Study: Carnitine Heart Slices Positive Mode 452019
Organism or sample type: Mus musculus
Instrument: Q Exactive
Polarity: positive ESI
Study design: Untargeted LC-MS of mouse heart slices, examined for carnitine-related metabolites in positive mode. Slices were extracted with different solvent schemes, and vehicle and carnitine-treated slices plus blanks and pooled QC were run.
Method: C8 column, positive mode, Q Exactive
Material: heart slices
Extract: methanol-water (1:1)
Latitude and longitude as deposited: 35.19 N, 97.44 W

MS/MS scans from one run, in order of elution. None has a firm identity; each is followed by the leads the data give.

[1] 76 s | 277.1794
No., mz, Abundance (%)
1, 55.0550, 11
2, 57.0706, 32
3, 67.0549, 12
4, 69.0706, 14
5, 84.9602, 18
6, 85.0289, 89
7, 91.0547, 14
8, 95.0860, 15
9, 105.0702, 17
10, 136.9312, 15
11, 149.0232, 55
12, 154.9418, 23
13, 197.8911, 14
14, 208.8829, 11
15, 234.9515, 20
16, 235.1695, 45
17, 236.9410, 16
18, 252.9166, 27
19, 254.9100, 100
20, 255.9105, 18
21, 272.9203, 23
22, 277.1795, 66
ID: The ion is C17H25O3+.
Fragment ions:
- m/z 277.1795 C17H25O3+ precursor
- m/z 235.1695 C15H23O2+ loss of C2H2O
- m/z 149.0232 C8H5O3+
- m/z 105.0702 C8H9+
- m/z 95.0860 C7H11+
- m/z 91.0547 C7H7+
- m/z 85.0289 C4H5O2+
- m/z 69.0706 C5H9+
- m/z 67.0549 C5H7+
- m/z 57.0706 C4H9+
- m/z 55.0550 C4H7+

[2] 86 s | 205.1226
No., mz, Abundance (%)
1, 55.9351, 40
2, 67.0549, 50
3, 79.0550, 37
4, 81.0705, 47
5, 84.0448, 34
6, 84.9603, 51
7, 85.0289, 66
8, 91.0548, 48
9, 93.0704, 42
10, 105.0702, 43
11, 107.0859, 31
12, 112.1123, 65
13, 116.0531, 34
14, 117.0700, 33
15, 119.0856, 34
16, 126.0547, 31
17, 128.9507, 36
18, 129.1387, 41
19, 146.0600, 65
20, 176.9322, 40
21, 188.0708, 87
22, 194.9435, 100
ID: Small ions: 129.1387 C7H17N2+, 119.0856 C9H11+, 117.0700 C9H9+, 112.1123 C7H14N+, 107.0859 C8H11+, 105.0702 C8H9+, 93.0704 C7H9+, 91.0548 C7H7+, 85.0289 C4H5O2+, 81.0705 C6H9+, 79.0550 C6H7+, 67.0549 C5H7+. Commonly read as 91.0548 (benzyl or tropylium), though other structures fit.

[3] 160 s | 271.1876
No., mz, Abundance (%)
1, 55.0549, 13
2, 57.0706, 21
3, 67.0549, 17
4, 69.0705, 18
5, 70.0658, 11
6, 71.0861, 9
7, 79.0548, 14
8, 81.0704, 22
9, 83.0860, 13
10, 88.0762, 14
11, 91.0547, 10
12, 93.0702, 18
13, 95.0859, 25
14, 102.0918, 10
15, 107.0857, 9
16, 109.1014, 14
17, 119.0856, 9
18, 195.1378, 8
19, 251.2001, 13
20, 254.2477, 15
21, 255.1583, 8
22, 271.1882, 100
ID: Small ions: 71.0861 C5H11+, 70.0658 C4H8N+, 69.0705 C5H9+, 67.0549 C5H7+, 57.0706 C4H9+, 55.0549 C4H7+. Commonly read as 70.0658 (proline immonium), though other structures fit.

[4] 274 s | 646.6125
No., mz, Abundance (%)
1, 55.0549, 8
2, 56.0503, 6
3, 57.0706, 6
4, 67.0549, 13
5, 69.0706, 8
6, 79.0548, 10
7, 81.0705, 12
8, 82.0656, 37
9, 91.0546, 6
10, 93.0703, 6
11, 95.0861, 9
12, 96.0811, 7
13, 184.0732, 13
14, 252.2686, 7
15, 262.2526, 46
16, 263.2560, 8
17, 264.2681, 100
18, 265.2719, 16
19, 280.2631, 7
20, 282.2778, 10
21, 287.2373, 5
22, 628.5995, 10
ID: The ion is C42H80NO3+.

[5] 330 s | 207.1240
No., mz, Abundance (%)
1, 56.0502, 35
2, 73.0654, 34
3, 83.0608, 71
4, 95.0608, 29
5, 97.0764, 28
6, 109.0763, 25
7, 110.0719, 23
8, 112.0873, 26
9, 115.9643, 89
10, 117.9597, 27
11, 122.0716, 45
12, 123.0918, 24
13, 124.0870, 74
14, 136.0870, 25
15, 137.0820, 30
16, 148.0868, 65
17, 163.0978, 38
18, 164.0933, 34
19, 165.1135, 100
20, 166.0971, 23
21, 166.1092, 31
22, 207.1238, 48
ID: C10H15N4O+; most likely C10H14N4O as [M+H]+. No structure assigned.
Fragment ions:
- m/z 207.1238 C10H15N4O+ precursor
- m/z 166.0971 C8H12N3O+ loss of C2H3N
- m/z 165.1135 C8H13N4+ loss of C2H2O
- m/z 163.0978 C8H11N4+ loss of C2H4O
- m/z 148.0868 C8H10N3+ loss of C2H5NO
- m/z 137.0820 C6H9N4+ loss of C4H6O
- m/z 136.0870 C7H10N3+ loss of C3H5NO
- m/z 124.0870 C6H10N3+ loss of C4H5NO
- m/z 123.0918 C7H11N2+ loss of C3H4N2O
- m/z 122.0716 C6H8N3+ loss of C4H7NO
- m/z 112.0873 C5H10N3+ loss of C5H5NO
- m/z 110.0719 C5H8N3+ loss of C5H7NO
- m/z 109.0763 C6H9N2+ loss of C4H6N2O
- m/z 97.0764 C5H9N2+
- m/z 95.0608 C5H7N2+
- m/z 83.0608 C4H7N2+
- m/z 73.0654 C4H9O+
- m/z 56.0502 C3H6N+

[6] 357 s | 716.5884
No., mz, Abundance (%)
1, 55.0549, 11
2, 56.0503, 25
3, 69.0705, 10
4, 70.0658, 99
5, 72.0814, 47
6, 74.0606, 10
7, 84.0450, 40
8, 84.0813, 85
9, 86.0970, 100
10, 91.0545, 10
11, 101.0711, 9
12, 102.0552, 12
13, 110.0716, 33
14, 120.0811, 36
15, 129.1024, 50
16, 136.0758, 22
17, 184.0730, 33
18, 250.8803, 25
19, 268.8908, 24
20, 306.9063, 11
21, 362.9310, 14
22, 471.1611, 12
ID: Small ions: 120.0811 C8H10N+, 110.0716 C5H8N3+, 102.0552 C4H8NO2+, 101.0711 C4H9N2O+, 91.0545 C7H7+, 86.0970 C5H12N+, 84.0813 C5H10N+, 84.0450 C4H6NO+, 74.0606 C3H8NO+, 72.0814 C4H10N+, 70.0658 C4H8N+, 69.0705 C5H9+, 56.0503 C3H6N+, 55.0549 C4H7+. Commonly read as 120.0811 (phenylalanine immonium), 110.0716 (histidine immonium), 84.0813 (lysine or pipecolate immonium), though other structures fit.

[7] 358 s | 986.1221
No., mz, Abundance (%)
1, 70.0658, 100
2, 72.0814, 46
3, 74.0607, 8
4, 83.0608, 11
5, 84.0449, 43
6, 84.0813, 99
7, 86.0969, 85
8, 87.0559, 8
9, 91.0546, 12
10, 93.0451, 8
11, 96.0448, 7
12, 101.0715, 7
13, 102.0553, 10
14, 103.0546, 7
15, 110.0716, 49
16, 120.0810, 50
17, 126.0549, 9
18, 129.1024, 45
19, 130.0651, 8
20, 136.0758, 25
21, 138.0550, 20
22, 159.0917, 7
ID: Small ions: 159.0917 C10H11N2+, 130.0651 C9H8N+, 120.0810 C8H10N+, 110.0716 C5H8N3+, 103.0546 C8H7+, 102.0553 C4H8NO2+, 101.0715 C4H9N2O+, 96.0448 C5H6NO+, 93.0451 C5H5N2+, 91.0546 C7H7+, 87.0559 C3H7N2O+, 86.0969 C5H12N+, 84.0813 C5H10N+, 84.0449 C4H6NO+, 83.0608 C4H7N2+, 74.0607 C3H8NO+, 72.0814 C4H10N+, 70.0658 C4H8N+. Commonly read as 120.0810 (phenylalanine immonium), 110.0716 (histidine immonium), 84.0813 (lysine or pipecolate immonium), though other structures fit.

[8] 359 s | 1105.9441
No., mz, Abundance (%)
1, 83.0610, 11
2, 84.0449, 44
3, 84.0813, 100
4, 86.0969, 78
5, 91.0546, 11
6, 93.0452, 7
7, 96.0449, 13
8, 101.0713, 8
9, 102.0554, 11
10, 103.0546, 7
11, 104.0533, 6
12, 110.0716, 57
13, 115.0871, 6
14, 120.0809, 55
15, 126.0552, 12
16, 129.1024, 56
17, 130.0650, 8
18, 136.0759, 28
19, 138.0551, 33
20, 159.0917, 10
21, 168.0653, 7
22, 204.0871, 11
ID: Small ions: 159.0917 C10H11N2+, 136.0759 C8H10NO+, 130.0650 C9H8N+, 126.0552 C6H8NO2+, 120.0809 C8H10N+, 115.0871 C5H11N2O+, 110.0716 C5H8N3+, 103.0546 C8H7+, 102.0554 C4H8NO2+, 101.0713 C4H9N2O+, 96.0449 C5H6NO+, 93.0452 C5H5N2+, 91.0546 C7H7+, 86.0969 C5H12N+, 84.0813 C5H10N+, 84.0449 C4H6NO+, 83.0610 C4H7N2+. Commonly read as 136.0759 (tyrosine immonium), 120.0809 (phenylalanine immonium), 110.0716 (histidine immonium), though other structures fit.

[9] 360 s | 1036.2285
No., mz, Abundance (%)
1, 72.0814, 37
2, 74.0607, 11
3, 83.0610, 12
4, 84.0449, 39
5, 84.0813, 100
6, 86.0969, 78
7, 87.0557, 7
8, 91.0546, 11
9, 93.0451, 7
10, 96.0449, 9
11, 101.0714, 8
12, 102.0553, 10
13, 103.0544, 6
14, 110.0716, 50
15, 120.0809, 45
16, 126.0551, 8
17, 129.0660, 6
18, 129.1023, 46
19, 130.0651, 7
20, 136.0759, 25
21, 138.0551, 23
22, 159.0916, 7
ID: Small ions: 159.0916 C10H11N2+, 136.0759 C8H10NO+, 130.0651 C9H8N+, 129.0660 C5H9N2O2+, 120.0809 C8H10N+, 110.0716 C5H8N3+, 103.0544 C8H7+, 102.0553 C4H8NO2+, 101.0714 C4H9N2O+, 96.0449 C5H6NO+, 93.0451 C5H5N2+, 91.0546 C7H7+, 87.0557 C3H7N2O+, 86.0969 C5H12N+, 84.0813 C5H10N+, 84.0449 C4H6NO+, 83.0610 C4H7N2+, 74.0607 C3H8NO+, 72.0814 C4H10N+. Commonly read as 136.0759 (tyrosine immonium), 120.0809 (phenylalanine immonium), 110.0716 (histidine immonium), though other structures fit.

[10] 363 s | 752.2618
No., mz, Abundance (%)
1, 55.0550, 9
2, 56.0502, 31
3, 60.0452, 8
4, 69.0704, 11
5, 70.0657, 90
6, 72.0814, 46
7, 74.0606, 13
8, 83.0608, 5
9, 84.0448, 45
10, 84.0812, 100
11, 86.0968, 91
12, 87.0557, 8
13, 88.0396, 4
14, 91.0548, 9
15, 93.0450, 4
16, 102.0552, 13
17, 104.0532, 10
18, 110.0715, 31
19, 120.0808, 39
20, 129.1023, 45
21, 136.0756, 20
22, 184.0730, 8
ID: Small ions: 120.0808 C8H10N+, 110.0715 C5H8N3+, 102.0552 C4H8NO2+, 91.0548 C7H7+, 87.0557 C3H7N2O+, 86.0968 C5H12N+, 84.0812 C5H10N+, 84.0448 C4H6NO+, 74.0606 C3H8NO+, 72.0814 C4H10N+, 70.0657 C4H8N+, 69.0704 C5H9+, 60.0452 C2H6NO+, 56.0502 C3H6N+, 55.0550 C4H7+. Commonly read as 120.0808 (phenylalanine immonium), 110.0715 (histidine immonium), 84.0812 (lysine or pipecolate immonium), though other structures fit.

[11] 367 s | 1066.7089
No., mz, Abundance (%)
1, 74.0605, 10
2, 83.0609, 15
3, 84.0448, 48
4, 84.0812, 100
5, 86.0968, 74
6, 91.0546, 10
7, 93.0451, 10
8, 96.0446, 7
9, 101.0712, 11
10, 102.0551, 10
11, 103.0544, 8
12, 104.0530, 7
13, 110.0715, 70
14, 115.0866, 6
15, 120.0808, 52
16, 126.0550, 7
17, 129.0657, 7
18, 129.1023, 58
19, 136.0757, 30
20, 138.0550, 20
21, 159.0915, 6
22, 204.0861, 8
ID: Small ions: 159.0915 C10H11N2+, 129.0657 C5H9N2O2+, 120.0808 C8H10N+, 115.0866 C5H11N2O+, 110.0715 C5H8N3+, 103.0544 C8H7+, 102.0551 C4H8NO2+, 101.0712 C4H9N2O+, 96.0446 C5H6NO+, 93.0451 C5H5N2+, 91.0546 C7H7+, 86.0968 C5H12N+, 84.0812 C5H10N+, 84.0448 C4H6NO+, 83.0609 C4H7N2+, 74.0605 C3H8NO+. Commonly read as 120.0808 (phenylalanine immonium), 110.0715 (histidine immonium), 86.0968 (leucine or isoleucine immonium), though other structures fit.

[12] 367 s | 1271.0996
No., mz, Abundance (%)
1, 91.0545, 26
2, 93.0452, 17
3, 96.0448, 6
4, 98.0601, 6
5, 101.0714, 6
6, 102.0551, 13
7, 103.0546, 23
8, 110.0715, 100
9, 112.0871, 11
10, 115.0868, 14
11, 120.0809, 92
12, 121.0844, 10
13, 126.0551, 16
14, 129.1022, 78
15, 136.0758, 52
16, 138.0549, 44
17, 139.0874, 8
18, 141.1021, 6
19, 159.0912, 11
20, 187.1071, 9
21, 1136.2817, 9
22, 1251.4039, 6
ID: Small ions: 139.0874 C7H11N2O+, 120.0809 C8H10N+, 115.0868 C5H11N2O+, 112.0871 C5H10N3+, 110.0715 C5H8N3+, 103.0546 C8H7+, 102.0551 C4H8NO2+, 101.0714 C4H9N2O+, 96.0448 C5H6NO+, 93.0452 C5H5N2+, 91.0545 C7H7+. Commonly read as 120.0809 (phenylalanine immonium), 110.0715 (histidine immonium), 91.0545 (benzyl or tropylium), though other structures fit.

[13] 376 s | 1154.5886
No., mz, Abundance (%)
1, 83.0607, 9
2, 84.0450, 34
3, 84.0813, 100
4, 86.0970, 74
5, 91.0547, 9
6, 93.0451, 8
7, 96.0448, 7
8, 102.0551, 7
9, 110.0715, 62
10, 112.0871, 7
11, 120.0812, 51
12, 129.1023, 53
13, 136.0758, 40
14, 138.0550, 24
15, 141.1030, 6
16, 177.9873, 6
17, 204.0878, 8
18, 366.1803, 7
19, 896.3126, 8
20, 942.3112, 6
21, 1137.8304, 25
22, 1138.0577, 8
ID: Tentative composition C58H80N11O14+.
Fragment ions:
- m/z 896.3126 C44H46N7O14+
- m/z 366.1803 C17H20N9O+
- m/z 141.1030 C7H13N2O+
- m/z 138.0550 C7H8NO2+
- m/z 136.0758 C8H10NO+
- m/z 129.1023 C6H13N2O+
- m/z 120.0812 C8H10N+
- m/z 112.0871 C5H10N3+
- m/z 110.0715 C5H8N3+
- m/z 102.0551 C4H8NO2+
- m/z 96.0448 C5H6NO+
- m/z 93.0451 C5H5N2+
- m/z 91.0547 C7H7+
- m/z 86.0970 C5H12N+
- m/z 84.0813 C5H10N+
- m/z 84.0450 C4H6NO+
- m/z 83.0607 C4H7N2+

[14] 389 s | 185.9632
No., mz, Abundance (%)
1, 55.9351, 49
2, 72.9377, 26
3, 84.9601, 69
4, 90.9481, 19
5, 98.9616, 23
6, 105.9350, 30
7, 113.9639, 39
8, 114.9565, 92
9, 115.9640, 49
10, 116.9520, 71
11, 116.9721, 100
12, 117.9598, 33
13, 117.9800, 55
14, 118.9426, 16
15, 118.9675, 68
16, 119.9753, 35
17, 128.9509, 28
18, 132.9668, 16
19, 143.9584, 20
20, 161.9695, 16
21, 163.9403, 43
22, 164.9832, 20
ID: Reads as inorganic or metal-containing ion.
